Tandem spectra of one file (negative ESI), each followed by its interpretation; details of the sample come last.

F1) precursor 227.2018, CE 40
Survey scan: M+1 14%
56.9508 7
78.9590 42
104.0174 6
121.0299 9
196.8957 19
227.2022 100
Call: Ion formula probably C14H27O2-. Eluted at 17.9 min.

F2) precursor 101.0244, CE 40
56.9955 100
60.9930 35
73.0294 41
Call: The ion is C4H5O3-. The spectrum may be mixed. Eluted at 17.9 min.

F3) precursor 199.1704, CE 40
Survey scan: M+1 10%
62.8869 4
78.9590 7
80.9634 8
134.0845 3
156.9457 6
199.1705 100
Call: The ion is C12H23O2-. Eluted at 17.9 min.

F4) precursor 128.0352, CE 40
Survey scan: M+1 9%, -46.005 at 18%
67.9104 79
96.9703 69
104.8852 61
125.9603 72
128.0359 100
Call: Ion formula probably C5H6NO3-. Some main peaks are unassigned, so the spectrum may be mixed. Eluted at 17.9 min.

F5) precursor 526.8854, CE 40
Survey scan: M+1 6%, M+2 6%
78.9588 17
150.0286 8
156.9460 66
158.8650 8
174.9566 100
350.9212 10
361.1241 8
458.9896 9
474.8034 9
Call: Likely inorganic or metal-containing ion. Estimated probability 0.80. Eluted at 17.9 min.

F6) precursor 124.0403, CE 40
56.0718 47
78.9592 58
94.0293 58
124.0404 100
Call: Ion formula probably C6H6NO2-. The spectrum may be mixed. Eluted at 17.9 min.

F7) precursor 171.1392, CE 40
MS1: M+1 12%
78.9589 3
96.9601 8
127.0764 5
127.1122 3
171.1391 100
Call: C10H19O2-; most likely C10H20O2 as [M-H]-. No structure assigned. Eluted at 18.0 min.

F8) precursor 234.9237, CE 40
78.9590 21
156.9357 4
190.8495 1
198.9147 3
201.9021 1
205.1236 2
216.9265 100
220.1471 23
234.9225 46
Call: Likely inorganic or metal-containing ion. Estimated probability 0.80. The spectrum may be mixed. Eluted at 18.0 min.

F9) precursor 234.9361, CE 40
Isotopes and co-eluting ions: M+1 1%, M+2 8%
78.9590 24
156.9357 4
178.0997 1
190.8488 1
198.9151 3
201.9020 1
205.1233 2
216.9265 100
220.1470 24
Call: Likely inorganic or metal-containing ion. Estimated probability 0.80. Eluted at 18.0 min.

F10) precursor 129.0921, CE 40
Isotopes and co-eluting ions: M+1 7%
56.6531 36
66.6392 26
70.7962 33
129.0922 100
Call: Ion formula probably C7H13O2-. A better scan would help confirm this. Eluted at 18.0 min.

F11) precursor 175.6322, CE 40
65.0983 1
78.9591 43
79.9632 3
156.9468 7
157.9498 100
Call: Likely inorganic or metal-containing ion. Estimated probability 0.80. The spectrum may be mixed. Eluted at 18.0 min.

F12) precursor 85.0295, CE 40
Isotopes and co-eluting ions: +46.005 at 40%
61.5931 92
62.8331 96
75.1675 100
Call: The ion is C4H5O2-. Possibly formed in the source. Some main peaks are unassigned, so the spectrum may be mixed. Eluted at 18.0 min.

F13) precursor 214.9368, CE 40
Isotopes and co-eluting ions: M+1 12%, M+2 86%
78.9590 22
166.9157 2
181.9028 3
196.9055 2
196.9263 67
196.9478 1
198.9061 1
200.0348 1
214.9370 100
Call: Likely inorganic or metal-containing ion. Estimated probability 0.80. Eluted at 18.0 min.

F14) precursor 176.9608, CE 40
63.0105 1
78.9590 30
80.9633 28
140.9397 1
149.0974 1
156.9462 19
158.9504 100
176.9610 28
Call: Likely inorganic or metal-containing ion. Estimated probability 0.80. Eluted at 18.0 min.

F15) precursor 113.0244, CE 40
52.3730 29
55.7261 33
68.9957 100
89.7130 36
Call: The ion is C5H5O3-. A better scan would help confirm this. Some main peaks are unassigned, so the spectrum may be mixed. The spectrum may be mixed. Eluted at 18.0 min.

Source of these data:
Mass spectrometer: Thermo Q Exactive HF-X Orbitrap
Method: negative ion data-dependent MS/MS
Run type: pooled QC
Sample: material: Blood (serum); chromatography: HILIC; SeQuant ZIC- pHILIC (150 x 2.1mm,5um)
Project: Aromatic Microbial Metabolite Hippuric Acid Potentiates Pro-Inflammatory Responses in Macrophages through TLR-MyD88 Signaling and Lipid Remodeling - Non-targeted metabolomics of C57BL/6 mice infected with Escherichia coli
